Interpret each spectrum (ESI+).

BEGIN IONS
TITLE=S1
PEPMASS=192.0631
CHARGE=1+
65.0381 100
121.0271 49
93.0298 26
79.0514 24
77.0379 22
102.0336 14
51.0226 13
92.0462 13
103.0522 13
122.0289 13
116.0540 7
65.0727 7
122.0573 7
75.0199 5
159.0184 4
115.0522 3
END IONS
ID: Ion formula probably C10H10NO3+. A better scan would help confirm this. Estimated probability 0.74. Retention time: 0.1 min.
Fragment ions: 51.0226 = C4H3+; 65.0381 = C5H5+; 77.0379 = C6H5+; 102.0336 = C7H4N+ loss of C3H6O3; 121.0271 = C7H5O2+ loss of C3H5NO

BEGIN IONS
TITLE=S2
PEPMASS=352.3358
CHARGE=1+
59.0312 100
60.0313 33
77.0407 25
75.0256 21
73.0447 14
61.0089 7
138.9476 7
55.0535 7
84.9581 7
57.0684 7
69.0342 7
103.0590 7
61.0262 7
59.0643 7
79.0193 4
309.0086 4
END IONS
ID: Low-mass fragments fit 57.0684 C4H9+, 55.0535 C4H7+. Retention time: 0.2 min.

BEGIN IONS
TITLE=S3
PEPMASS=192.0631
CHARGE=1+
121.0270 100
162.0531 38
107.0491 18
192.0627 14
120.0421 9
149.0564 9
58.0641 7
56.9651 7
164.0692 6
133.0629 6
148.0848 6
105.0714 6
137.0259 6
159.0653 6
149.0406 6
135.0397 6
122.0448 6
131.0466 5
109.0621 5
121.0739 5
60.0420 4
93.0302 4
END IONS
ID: Ion formula probably C10H10NO3+. Estimated probability 0.59. Retention time: 0.2 min.
Fragment ions: 107.0491 = C7H7O+ loss of C3H3NO2; 121.0270 = C7H5O2+ loss of C3H5NO; 133.0629 = C9H9O+ loss of CHNO2; 162.0531 = C9H8NO2+ loss of CH2O; 164.0692 = C9H10NO2+ loss of CO; 192.0627 = C10H10NO3+ precursor

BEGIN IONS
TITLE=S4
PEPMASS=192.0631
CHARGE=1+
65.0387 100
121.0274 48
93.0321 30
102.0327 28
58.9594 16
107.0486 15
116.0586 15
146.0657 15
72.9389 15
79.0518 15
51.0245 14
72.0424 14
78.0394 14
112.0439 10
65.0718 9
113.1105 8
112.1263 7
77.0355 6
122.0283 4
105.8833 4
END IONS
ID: Ion C10H10NO3+, likely [M+H]+ of C10H9NO3; structure open. A better scan would help confirm this. Estimated probability 0.77. Retention time: 0.2 min.
Fragment ions: 65.0387 = C5H5+; 93.0321 = C6H5O+ loss of C4H5NO2; 102.0327 = C7H4N+ loss of C3H6O3; 107.0486 = C7H7O+ loss of C3H3NO2; 121.0274 = C7H5O2+ loss of C3H5NO

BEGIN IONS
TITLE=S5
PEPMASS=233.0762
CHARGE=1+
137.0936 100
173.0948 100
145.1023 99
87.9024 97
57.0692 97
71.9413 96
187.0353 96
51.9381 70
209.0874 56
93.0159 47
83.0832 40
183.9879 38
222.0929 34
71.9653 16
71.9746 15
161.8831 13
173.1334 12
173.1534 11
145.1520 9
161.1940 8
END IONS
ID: Ion formula probably C11H14NaO4+. The call may need more than this one scan. Retention time: 0.2 min.

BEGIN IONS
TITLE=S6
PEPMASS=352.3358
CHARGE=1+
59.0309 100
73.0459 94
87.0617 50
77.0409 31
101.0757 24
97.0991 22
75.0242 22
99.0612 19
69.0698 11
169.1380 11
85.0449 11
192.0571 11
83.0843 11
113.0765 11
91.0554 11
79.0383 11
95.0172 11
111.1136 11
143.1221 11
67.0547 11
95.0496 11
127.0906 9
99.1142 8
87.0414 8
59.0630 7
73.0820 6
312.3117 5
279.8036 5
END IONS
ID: Low-mass fragments fit 83.0843 C6H11+, 79.0383 C2H7O3+, 69.0698 C5H9+. Retention time: 0.3 min.

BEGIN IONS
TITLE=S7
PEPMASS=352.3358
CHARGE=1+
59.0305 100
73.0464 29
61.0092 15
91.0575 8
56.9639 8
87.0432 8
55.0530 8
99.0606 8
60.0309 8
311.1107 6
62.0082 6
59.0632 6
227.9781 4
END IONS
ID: Low-mass fragments fit 87.0432 C4H7O2+, 55.0530 C4H7+. Retention time: 0.3 min.

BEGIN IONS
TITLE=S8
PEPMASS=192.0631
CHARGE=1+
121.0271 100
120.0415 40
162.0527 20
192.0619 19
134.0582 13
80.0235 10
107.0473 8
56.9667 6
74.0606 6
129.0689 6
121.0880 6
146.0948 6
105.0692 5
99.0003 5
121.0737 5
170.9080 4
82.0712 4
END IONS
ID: Ion formula probably C10H10NO3+. Estimated probability 0.59. Retention time: 0.3 min.
Fragment ions: 105.0692 = C8H9+ loss of C2HNO3; 107.0473 = C7H7O+ loss of C3H3NO2; 121.0271 = C7H5O2+ loss of C3H5NO; 134.0582 = C8H8NO+ loss of C2H2O2; 162.0527 = C9H8NO2+ loss of CH2O; 192.0619 = C10H10NO3+ precursor

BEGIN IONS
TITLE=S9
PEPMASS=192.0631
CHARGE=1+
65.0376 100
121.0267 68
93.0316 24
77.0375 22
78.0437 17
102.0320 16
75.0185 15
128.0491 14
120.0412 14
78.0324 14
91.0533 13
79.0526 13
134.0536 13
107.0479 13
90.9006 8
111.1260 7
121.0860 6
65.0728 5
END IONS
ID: Ion C10H10NO3+, likely [M+H]+ of C10H9NO3; structure open. A better scan would help confirm this. Estimated probability 0.72. Retention time: 0.3 min.
Fragment ions: 65.0376 = C5H5+; 77.0375 = C6H5+; 78.0324 = C5H4N+; 79.0526 = C6H7+; 91.0533 = C7H7+; 102.0320 = C7H4N+ loss of C3H6O3; 107.0479 = C7H7O+ loss of C3H3NO2; 121.0267 = C7H5O2+ loss of C3H5NO; 128.0491 = C9H6N+ loss of CH2O2 + H2O

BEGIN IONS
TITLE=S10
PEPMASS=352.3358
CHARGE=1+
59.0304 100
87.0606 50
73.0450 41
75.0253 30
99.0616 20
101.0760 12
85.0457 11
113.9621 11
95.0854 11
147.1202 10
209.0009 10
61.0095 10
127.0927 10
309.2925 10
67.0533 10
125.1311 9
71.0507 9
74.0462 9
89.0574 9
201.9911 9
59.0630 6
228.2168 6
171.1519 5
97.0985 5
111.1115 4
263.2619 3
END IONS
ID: Low-mass fragments fit 125.1311 C9H17+, 95.0854 C7H11+, 67.0533 C5H7+. Retention time: 0.4 min.

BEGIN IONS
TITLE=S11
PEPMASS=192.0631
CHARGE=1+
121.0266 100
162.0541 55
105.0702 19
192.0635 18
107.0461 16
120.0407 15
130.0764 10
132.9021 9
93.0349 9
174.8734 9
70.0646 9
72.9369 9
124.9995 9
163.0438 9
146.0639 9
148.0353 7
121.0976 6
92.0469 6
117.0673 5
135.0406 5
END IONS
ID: Ion C10H10NO3+, likely [M+H]+ of C10H9NO3; structure open. A better scan would help confirm this. Estimated probability 0.78. Retention time: 0.4 min.
Fragment ions: 121.0266 = C7H5O2+ loss of C3H5NO; 162.0541 = C9H8NO2+ loss of CH2O; 192.0635 = C10H10NO3+ precursor

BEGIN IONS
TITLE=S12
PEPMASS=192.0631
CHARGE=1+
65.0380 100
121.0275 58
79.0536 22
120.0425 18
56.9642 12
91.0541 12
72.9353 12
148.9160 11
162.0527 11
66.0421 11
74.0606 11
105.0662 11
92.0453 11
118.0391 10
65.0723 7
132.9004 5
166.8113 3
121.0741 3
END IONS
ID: Ion C10H10NO3+, likely [M+H]+ of C10H9NO3; structure open. Estimated probability 0.79. Retention time: 0.4 min.
Fragment ions: 65.0380 = C5H5+; 79.0536 = C6H7+; 91.0541 = C7H7+; 120.0425 = C7H6NO+ loss of C3H4O2; 121.0275 = C7H5O2+ loss of C3H5NO; 162.0527 = C9H8NO2+ loss of CH2O

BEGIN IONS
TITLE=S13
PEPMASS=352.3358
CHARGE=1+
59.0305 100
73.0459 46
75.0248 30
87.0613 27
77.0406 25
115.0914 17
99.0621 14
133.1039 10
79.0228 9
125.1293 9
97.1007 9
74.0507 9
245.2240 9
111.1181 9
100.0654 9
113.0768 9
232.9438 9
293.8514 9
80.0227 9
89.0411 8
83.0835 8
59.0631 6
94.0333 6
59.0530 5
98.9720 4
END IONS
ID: Low-mass fragments fit 97.1007 C7H13+, 80.0227 C3H2N3+. Retention time: 0.4 min.

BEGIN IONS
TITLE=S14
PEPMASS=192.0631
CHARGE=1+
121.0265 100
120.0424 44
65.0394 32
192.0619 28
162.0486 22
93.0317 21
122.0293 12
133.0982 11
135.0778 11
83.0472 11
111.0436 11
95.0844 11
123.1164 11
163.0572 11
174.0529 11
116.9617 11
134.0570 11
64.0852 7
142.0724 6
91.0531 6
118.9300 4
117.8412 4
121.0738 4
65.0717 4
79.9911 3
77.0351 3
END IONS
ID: Ion formula probably C10H10NO3+. Estimated probability 0.59. Retention time: 0.5 min.
Fragment ions: 91.0531 = C7H7+; 93.0317 = C6H5O+ loss of C4H5NO2; 111.0436 = C6H7O2+ loss of C4H3NO; 120.0424 = C7H6NO+ loss of C3H4O2; 121.0265 = C7H5O2+ loss of C3H5NO; 174.0529 = C10H8NO2+ loss of H2O; 192.0619 = C10H10NO3+ precursor

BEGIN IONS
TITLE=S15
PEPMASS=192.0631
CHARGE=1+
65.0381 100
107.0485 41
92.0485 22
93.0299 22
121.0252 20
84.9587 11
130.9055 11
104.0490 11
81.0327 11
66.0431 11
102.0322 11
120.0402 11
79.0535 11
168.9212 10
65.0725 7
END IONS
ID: Ion C10H10NO3+, likely [M+H]+ of C10H9NO3; structure open. A better scan would help confirm this. Estimated probability 0.76. Retention time: 0.5 min.
Fragment ions: 65.0381 = C5H5+; 79.0535 = C6H7+; 81.0327 = C5H5O+; 92.0485 = C6H6N+; 102.0322 = C7H4N+ loss of C3H6O3; 104.0490 = C7H6N+ loss of C3H4O3; 107.0485 = C7H7O+ loss of C3H3NO2

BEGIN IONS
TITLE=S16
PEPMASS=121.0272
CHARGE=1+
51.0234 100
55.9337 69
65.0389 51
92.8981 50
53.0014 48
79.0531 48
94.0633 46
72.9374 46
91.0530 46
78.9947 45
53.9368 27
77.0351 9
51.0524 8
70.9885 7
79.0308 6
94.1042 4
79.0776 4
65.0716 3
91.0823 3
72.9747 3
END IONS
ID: Ion formula probably C7H5O2+. Much of the strong signal is not assigned to this ion. Retention time: 0.5 min.

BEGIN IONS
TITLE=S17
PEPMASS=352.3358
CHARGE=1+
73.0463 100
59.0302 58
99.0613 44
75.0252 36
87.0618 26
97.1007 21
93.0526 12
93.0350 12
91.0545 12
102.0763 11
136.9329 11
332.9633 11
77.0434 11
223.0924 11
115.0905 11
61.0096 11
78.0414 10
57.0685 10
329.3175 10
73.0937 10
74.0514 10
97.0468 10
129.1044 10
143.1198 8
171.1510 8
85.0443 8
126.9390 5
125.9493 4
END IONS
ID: Low-mass fragments fit 97.1007 C7H13+, 91.0545 C7H7+, 57.0685 C4H9+. Retention time: 0.5 min.

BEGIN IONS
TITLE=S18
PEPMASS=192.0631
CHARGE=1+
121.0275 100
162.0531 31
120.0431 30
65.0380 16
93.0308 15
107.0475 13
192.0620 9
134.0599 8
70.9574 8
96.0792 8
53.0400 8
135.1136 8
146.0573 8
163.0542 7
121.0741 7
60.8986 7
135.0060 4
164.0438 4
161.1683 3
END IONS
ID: Ion formula probably C10H10NO3+. Estimated probability 0.59. Retention time: 0.5 min.
Fragment ions: 65.0380 = C5H5+; 107.0475 = C7H7O+ loss of C3H3NO2; 120.0431 = C7H6NO+ loss of C3H4O2; 121.0275 = C7H5O2+ loss of C3H5NO; 134.0599 = C8H8NO+ loss of C2H2O2; 162.0531 = C9H8NO2+ loss of CH2O; 192.0620 = C10H10NO3+ precursor

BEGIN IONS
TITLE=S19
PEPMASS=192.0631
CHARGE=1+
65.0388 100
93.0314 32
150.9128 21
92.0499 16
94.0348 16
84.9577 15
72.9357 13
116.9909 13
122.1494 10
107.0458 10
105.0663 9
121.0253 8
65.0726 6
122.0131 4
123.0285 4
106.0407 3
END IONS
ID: Ion formula probably C10H10NO3+. A better scan would help confirm this. Much of the strong signal is not assigned to this ion. Retention time: 0.6 min.

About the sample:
MS platform: 6520 Quadrupole Time-of-Flight LC/MS
Run type: blank
Project: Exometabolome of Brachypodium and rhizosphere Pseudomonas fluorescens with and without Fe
